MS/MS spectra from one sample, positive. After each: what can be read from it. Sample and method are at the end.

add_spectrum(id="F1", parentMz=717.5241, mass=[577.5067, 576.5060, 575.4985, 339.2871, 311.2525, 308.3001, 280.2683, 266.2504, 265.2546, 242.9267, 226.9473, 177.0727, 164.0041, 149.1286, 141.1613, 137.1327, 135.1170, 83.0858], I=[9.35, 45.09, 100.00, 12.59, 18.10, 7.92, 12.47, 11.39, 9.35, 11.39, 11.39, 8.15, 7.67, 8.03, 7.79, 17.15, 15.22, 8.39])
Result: Ion formula probably C39H75NO8P+. The selected precursor is its M+1 isotope peak. Retention 796 s.

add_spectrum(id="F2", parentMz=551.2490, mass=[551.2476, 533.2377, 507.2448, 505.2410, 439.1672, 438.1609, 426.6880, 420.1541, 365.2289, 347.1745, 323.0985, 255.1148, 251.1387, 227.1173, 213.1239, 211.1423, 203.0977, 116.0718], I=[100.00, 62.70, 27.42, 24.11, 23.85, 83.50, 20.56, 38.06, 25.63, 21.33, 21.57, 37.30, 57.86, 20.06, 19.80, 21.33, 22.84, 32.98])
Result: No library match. Formula: undetermined. Precursor loses H2O to 533.2377, CH2O2 to 505.2410. Retention 280 s.

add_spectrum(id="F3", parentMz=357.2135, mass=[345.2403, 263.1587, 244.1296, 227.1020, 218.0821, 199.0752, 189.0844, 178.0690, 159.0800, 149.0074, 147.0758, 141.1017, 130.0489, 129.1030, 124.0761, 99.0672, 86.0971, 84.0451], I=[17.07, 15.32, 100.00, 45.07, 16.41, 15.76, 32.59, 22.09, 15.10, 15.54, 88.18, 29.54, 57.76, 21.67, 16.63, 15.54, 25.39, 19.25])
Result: Ion formula probably C16H29N4O5+. Retention 114 s.
Peak assignments: 84.0451 C4H6NO+; 86.0971 C5H12N+; 124.0761 C7H10NO+; 129.1030 C6H13N2O+; 130.0489 C5H8NO3+; 141.1017 C7H13N2O+; 147.0758 C5H11N2O3+; 159.0800 C11H11O+; 199.0752 C13H11O2+; 227.1020 C10H15N2O4+; 263.1587 C11H23N2O5+
Candidates for C16H28N4O5 [M+H]+, with the chance of each: 0.20 Leu-Pro-Gln, CC(C)CC(N)C(=O)N1CCCC1C(=O)NC(CCC(N)=O)C(=O)O; 0.10 Ile-Pro-Gln, CCC(C)C(N)C(=O)N1CCCC1C(=O)NC(CCC(N)=O)C(=O)O; 0.70 other

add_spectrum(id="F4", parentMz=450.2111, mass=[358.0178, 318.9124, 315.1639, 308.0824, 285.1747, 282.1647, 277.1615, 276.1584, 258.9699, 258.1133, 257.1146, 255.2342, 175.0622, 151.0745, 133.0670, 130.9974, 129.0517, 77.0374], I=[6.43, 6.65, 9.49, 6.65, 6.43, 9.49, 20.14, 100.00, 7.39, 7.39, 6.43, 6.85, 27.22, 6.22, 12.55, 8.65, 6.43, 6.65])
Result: Ion formula probably C23H32NO8+. Retention 354 s.
Peak assignments: 77.0374 C6H5+; 130.9974 C4H3O5+; 151.0745 C9H11O2+; 257.1146 C16H17O3+; 258.1133 C15H16NO3+; 276.1584 C16H22NO3+

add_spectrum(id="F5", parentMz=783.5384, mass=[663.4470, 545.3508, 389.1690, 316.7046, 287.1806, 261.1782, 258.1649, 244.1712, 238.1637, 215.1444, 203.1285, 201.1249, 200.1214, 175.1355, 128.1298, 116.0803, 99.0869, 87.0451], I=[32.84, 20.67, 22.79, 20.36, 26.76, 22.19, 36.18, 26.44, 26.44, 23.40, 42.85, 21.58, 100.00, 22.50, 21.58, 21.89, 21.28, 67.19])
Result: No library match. Formula: undetermined. Small ions: 116.0803 C4H10N3O+, 87.0451 C4H7O2+. Retention 628 s.

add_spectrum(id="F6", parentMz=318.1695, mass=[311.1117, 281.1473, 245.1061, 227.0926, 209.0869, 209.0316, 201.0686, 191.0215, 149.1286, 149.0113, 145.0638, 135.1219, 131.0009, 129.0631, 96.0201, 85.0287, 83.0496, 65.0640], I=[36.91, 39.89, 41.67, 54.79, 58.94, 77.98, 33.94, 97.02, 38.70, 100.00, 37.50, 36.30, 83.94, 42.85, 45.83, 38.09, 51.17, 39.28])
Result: Ion formula probably C18H24NO4+. Some main peaks are unassigned, so the spectrum may be mixed. Retention 445 s.

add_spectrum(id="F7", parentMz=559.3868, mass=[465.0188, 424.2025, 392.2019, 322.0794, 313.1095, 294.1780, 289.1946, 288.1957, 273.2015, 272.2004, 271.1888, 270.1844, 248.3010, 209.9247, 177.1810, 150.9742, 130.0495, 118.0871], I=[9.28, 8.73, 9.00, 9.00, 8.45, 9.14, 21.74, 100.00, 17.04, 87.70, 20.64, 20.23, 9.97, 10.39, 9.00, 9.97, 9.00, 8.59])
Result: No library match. Formula: undetermined. Small ions: 130.0495 C5H8NO3+, 118.0871 C5H12NO2+. Retention 380 s.

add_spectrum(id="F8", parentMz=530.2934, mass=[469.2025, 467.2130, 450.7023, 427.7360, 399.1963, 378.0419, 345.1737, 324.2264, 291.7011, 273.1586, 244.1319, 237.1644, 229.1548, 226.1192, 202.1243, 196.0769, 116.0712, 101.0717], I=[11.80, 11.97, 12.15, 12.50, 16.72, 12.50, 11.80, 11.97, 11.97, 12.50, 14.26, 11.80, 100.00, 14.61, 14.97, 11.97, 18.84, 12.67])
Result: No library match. Formula: undetermined. Small ions: 116.0712 C5H10NO2+, 101.0717 C4H9N2O+. Retention 274 s.

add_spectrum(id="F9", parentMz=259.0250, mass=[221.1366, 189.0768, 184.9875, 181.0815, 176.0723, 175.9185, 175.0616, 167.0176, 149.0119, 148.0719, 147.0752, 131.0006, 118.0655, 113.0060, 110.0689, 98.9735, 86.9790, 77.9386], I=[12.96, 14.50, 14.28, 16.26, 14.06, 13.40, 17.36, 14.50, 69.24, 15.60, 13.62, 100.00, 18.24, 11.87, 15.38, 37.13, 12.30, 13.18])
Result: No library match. Formula: undetermined. Retention 815 s.

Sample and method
Organism listed for the study: Homo sapiens
Instrument: maXis
Preparation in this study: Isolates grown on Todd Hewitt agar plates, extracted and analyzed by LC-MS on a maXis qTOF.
Medium: Todd Hewitt agar
Material: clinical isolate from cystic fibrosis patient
Title: CF Strains Todd Hewitt Agar
MassIVE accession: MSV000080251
